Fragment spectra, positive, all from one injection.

{"spectrum_id": 1, "precursor_mz": 906.7709, "charge": "1+", "peakList": {"67.0544": [783, "C5H7+"], "69.0701": [393, "C5H9+"], "71.0856": [215, "C5H11+"], "79.0543": [587, "C6H7+"], "81.0700": [999, "C6H9+"], "83.0855": [296, "C6H11+"], "85.1011": [134, "C6H13+"], "87.0439": [187, "C4H7O2+"], "91.0542": [341, "C7H7+"], "93.0699": [593, "C7H9+"], "95.0491": [148, "C6H7O+"], "95.0856": [715, "C7H11+"], "97.0647": [122, "C6H9O+"], "97.1012": [193, "C7H13+"], "99.0805": [192, "C6H11O+"], "105.0700": [241, "C8H9+"], "107.0855": [271, "C8H11+"], "109.1012": [333, "C8H13+"], "115.0753": [259, "C6H11O2+"], "117.0912": [355, "C6H13O2+"], "119.0857": [119, "C9H11+"], "121.1011": [270, "C9H13+"], "131.0858": [112, "C10H11+"], "133.1010": [180, "C10H13+"], "135.1167": [165, "C10H15+"], "149.1326": [135, "C11H17+"], "175.1329": [197, "C9H19O3+"], "184.0733": [187, "C9H12O4+•"], "261.2220": [214, "C18H29O+"], "277.2172": [271, "C18H29O2+"], "573.4875": [124, "C37H65O4+"], "575.5044": [162, "C37H67O4+"], "577.5187": [588, "C37H69O4+"], "589.4816": [273, "C37H65O5+"], "599.5033": 242, "615.4990": 339}}
Interpretation: Ion formula probably C55H104NO8+. It comes off at 4.1 min.

{"spectrum_id": 2, "precursor_mz": 893.7188, "charge": "1+", "peakList": {"67.0544": [233, "C5H7+"], "69.0701": [144, "C5H9+"], "71.0857": [86, "C5H11+"], "79.0543": [112, "C6H7+"], "81.0337": [21, "C5H5O+"], "81.0700": [217, "C6H9+"], "83.0856": [82, "C6H11+"], "85.1013": [25, "C6H13+"], "87.0442": [24, "C4H7O2+"], "91.0545": [72, "C7H7+"], "93.0701": [109, "C7H9+"], "95.0493": [17, "C6H7O+"], "95.0857": [156, "C7H11+"], "97.1019": [21, "C7H13+"], "99.0802": [15, "C6H11O+"], "105.0701": [27, "C8H9+"], "107.0859": [37, "C8H11+"], "109.1014": [102, "C8H13+"], "117.0912": [32, "C6H13O2+"], "121.1014": [35, "C9H13+"], "133.1020": [15, "C10H13+"], "135.1171": [23, "C10H15+"], "151.1123": [32, "C10H15O+"], "184.0745": 22, "199.0502": 19, "233.0506": 15, "317.2085": [337, "C18H30NaO3+"], "319.2253": [33, "C18H32NaO3+"], "377.2637": 17, "585.4250": 17, "611.4656": 64, "637.4835": 64, "682.3682": 17, "893.7202": [999, "C55H98NaO7+ precursor"]}}
Interpretation: C55H98NaO7+; most likely C55H98O7 as [M+Na]+. No structure assigned. It comes off at 4.8 min.

{"spectrum_id": 3, "precursor_mz": 601.5172, "charge": "1+", "peakList": {"51.0172": 46, "55.0546": [273, "C4H7+"], "58.9693": 46, "67.0545": [980, "C5H7+"], "69.0700": [264, "C5H9+"], "79.0543": [120, "C6H7+"], "81.0700": [819, "C6H9+"], "83.0856": [100, "C6H11+"], "91.0542": [87, "C7H7+"], "93.0700": [287, "C7H9+"], "95.0856": [658, "C7H11+"], "97.1012": [57, "C7H13+"], "107.0858": [116, "C8H11+"], "109.1012": [131, "C8H13+"], "121.1011": [70, "C9H13+"], "133.1008": [56, "C10H13+"], "601.5198": [999, "C39H69O4+ precursor"]}}
Interpretation: C39H69O4+; most likely C39H70O5 as [M+H-H2O]+. No structure assigned. Class: Glycerolipids. It comes off at 5.0 min.

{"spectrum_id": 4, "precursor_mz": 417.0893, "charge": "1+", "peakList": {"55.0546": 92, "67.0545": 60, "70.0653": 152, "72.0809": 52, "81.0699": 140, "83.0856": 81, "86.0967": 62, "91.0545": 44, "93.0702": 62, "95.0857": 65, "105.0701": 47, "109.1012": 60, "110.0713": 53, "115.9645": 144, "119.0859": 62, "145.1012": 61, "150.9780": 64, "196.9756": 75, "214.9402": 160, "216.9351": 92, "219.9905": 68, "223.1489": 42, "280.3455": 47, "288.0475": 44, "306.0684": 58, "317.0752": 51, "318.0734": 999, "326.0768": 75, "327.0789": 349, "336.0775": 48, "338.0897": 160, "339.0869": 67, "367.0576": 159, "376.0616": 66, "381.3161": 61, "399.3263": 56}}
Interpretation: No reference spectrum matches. Formula: undetermined. Low-mass fragments fit 145.1012 C11H13+, 119.0859 C9H11+, 110.0713 C5H8N3+, 109.1012 C8H13+, 95.0857 C7H11+, 93.0702 C7H9+, 86.0967 C5H12N+, 83.0856 C6H11+, 81.0699 C6H9+, 72.0809 C4H10N+, 70.0653 C4H8N+, 67.0545 C5H7+, 55.0546 C4H7+. It comes off at 5.8 min.

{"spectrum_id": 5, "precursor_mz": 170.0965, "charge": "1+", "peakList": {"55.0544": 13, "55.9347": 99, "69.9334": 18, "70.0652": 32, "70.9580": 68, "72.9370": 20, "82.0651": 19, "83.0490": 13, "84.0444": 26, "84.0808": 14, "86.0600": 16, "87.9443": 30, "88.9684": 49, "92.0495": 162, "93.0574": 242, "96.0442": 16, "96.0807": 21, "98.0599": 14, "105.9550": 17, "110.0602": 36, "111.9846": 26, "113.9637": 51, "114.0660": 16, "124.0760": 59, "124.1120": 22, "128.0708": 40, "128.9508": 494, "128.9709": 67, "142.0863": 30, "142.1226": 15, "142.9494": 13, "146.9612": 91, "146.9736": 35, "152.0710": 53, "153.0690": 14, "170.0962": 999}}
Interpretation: Ion formula C12H12N+; adduct and structure open. It comes off at 6.3 min.

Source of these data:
Organism: Mus musculus
Mass spectrometer: Q Exactive
Preparation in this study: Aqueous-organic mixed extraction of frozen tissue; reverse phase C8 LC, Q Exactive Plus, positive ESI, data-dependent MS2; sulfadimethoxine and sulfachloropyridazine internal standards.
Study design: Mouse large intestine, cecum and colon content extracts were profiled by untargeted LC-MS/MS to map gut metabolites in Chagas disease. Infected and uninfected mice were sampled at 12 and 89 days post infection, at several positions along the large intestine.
This injection: method: reverse phase C8, positive ESI, Q Exactive Plus, ddMS2; material: colon contents; time: 12 days post infection; treatment: Trypanosoma cruzi infection
Project: Mice GIMap Large-Intestine Positive
